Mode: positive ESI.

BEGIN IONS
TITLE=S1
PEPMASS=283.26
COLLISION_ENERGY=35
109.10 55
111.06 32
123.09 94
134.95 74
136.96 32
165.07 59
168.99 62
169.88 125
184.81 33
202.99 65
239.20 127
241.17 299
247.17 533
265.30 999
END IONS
Best ion formula, uncertain: C18H35O2+. A better scan would help confirm this. Observed at 16.5 min.

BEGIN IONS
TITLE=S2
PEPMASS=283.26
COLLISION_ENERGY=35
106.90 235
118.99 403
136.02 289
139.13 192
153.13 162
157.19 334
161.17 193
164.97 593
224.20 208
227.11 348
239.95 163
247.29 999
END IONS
Best ion formula, uncertain: C18H35O2+. A better scan would help confirm this. Observed at 16.5 min.

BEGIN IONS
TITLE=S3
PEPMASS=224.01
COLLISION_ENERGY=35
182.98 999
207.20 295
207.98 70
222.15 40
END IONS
Reads as inorganic or metal-containing ion. (p = 0.65). Observed at 16.7 min.

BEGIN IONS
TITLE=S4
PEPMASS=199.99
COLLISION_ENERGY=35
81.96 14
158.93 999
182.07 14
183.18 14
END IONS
Reads as inorganic or metal-containing ion. (p = 0.65). Observed at 16.8 min.

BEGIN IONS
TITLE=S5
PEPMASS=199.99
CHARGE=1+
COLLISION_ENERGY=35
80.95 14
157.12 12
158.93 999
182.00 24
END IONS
Reads as inorganic or metal-containing ion. (p = 0.65). Observed at 16.8 min.

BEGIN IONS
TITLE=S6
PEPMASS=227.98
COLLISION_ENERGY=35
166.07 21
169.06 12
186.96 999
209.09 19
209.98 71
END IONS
Reads as inorganic or metal-containing ion. (p = 0.65). Observed at 16.9 min.

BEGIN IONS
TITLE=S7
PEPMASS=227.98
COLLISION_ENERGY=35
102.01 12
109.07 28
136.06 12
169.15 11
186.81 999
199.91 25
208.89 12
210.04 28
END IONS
Reads as inorganic or metal-containing ion. (p = 0.65). Observed at 17.0 min.

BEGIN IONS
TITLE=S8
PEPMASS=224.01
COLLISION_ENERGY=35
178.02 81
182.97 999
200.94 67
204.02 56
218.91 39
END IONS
Reads as inorganic or metal-containing ion. (p = 0.65). Observed at 17.0 min.

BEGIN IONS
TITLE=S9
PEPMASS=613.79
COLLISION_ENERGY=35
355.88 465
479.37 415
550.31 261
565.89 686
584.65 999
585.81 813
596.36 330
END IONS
Reads as inorganic or metal-containing ion. (p = 0.65). Observed at 17.0 min.

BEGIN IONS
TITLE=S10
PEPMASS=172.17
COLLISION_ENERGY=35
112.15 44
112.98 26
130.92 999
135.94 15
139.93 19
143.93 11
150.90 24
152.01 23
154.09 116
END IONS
Best ion formula, uncertain: C10H22NO+. Observed at 17.1 min.

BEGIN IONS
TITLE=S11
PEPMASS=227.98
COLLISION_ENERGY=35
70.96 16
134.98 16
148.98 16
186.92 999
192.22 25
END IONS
Reads as inorganic or metal-containing ion. (p = 0.65). Observed at 17.4 min.

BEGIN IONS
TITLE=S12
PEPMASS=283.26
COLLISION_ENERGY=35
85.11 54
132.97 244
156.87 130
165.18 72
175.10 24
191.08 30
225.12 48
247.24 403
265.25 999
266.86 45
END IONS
Best ion formula, uncertain: C18H35O2+. Observed at 17.5 min.

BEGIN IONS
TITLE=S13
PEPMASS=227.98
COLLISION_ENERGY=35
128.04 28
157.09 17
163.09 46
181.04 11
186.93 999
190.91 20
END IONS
Reads as inorganic or metal-containing ion. (p = 0.65). Observed at 17.8 min.

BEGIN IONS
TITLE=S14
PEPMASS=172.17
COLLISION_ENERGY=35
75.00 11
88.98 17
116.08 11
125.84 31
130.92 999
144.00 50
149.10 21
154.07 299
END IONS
Best ion formula, uncertain: C10H22NO+. Observed at 18.0 min.

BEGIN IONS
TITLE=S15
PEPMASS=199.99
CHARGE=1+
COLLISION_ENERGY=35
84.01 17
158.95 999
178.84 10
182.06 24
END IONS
Reads as inorganic or metal-containing ion. (p = 0.65). Observed at 18.1 min.

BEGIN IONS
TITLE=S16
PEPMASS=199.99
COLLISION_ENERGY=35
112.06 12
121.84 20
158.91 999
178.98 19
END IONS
Reads as inorganic or metal-containing ion. (p = 0.65). Observed at 18.1 min.

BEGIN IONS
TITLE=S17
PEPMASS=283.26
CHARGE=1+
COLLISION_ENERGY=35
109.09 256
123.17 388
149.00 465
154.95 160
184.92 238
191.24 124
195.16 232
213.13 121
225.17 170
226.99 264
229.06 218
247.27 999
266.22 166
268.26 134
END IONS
Best ion formula, uncertain: C18H35O2+. A better scan would help confirm this. The spectrum may be mixed. Observed at 18.4 min.

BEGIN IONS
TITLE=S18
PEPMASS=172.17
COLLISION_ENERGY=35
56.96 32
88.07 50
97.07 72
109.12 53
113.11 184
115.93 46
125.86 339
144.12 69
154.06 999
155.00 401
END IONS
Best ion formula, uncertain: C10H22NO+. The spectrum may be mixed. Observed at 18.4 min.

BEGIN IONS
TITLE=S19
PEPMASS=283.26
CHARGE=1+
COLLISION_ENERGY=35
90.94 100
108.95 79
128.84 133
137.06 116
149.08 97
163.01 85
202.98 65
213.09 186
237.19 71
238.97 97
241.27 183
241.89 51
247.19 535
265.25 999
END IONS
Best ion formula, uncertain: C18H35O2+. Observed at 18.4 min.

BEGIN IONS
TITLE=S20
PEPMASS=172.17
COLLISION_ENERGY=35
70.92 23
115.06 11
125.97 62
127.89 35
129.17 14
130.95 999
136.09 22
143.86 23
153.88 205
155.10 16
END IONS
Best ion formula, uncertain: C10H22NO+. Observed at 18.4 min.

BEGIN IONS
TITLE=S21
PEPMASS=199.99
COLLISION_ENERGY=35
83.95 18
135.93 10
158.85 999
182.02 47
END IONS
Reads as inorganic or metal-containing ion. (p = 0.65). Observed at 18.5 min.

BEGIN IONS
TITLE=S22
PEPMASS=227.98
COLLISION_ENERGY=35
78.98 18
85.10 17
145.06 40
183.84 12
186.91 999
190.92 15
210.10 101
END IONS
Reads as inorganic or metal-containing ion. (p = 0.65). Observed at 18.6 min.

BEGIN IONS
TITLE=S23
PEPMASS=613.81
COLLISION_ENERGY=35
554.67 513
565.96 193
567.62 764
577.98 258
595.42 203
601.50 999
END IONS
Reads as inorganic or metal-containing ion. (p = 0.65) The spectrum may be mixed. Observed at 18.7 min.

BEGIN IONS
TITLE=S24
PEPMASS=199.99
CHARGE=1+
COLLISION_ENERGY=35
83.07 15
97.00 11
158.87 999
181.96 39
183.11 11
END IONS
Reads as inorganic or metal-containing ion. (p = 0.65). Observed at 18.9 min.

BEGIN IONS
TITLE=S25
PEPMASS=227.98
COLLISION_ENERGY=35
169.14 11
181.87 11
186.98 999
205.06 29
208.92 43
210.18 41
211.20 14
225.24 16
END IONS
Reads as inorganic or metal-containing ion. (p = 0.65) The spectrum may be mixed. Observed at 19.0 min.

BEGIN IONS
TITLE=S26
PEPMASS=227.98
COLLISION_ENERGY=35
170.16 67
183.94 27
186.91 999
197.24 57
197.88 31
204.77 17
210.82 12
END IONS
Reads as inorganic or metal-containing ion. (p = 0.65). Observed at 19.1 min.

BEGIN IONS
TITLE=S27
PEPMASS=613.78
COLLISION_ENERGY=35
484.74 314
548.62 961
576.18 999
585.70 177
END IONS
Reads as inorganic or metal-containing ion. (p = 0.65). Observed at 19.1 min.

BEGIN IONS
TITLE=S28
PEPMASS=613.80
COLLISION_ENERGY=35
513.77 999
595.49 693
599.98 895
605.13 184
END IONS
Reads as inorganic or metal-containing ion. (p = 0.65) The spectrum may be mixed. Observed at 19.1 min.

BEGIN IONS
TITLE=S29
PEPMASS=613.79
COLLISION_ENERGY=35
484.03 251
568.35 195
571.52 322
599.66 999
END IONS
Reads as inorganic or metal-containing ion. (p = 0.65). Observed at 19.2 min.

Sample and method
Instrument: LTQ-FT (Thermo Fisher Scientific)
Sample: a blank or control run
Dataset: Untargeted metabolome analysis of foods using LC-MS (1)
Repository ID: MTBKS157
